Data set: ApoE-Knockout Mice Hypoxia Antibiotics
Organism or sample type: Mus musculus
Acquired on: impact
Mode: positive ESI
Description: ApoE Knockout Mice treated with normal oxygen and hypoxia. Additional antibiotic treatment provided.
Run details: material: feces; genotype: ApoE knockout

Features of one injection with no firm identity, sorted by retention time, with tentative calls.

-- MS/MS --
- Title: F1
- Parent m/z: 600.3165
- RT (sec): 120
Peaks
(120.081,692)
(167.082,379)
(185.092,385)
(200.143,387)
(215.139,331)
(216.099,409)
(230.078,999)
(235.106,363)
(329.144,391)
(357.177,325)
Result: Fragments with one fitting formula: 120.081 C8H10N+.

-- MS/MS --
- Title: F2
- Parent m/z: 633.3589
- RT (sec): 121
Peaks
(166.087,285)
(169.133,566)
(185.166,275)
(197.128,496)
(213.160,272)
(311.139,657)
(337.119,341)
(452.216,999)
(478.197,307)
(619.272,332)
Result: No confident match or formula.

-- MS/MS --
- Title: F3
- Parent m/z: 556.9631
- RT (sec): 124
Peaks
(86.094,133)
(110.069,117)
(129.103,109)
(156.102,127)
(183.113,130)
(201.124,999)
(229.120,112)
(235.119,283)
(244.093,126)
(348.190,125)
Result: Fragments with one fitting formula: 129.103 C6H13N2O+.

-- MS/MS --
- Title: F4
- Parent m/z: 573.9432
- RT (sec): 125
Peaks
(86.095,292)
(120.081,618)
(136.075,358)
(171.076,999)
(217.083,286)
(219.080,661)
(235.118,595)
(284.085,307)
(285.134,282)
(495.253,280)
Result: Fragments with one fitting formula: 120.081 C8H10N+.

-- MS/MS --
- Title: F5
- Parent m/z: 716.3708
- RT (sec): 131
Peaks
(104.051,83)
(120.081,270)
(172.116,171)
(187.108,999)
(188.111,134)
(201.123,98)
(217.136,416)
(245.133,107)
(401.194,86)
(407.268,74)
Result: Fragments with one fitting formula: 120.081 C8H10N+.

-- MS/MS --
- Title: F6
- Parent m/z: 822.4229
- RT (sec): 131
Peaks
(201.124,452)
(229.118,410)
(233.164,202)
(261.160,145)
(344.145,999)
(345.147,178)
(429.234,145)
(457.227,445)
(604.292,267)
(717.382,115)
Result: Likely formula C38H59N7O13 ([M+H]+, ion C38H60N7O13+). (p = 0.77).
Assigned peaks: 717.382 C35H53N6O10+ (loss of C3H7NO3); 261.160 C15H21N2O2+; 201.124 C9H17N2O3+

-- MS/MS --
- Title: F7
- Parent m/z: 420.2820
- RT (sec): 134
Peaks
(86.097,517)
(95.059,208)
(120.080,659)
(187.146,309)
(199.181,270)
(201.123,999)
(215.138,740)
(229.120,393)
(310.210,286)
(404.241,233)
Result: Fragments with one fitting formula: 86.097 C5H12N+.

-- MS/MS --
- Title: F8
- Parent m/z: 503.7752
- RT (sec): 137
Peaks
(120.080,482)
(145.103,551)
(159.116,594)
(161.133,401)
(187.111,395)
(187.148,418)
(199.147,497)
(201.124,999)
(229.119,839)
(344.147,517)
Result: Fragments with one fitting formula: 161.133 C12H17+, 159.116 C12H15+, 120.080 C8H10N+.
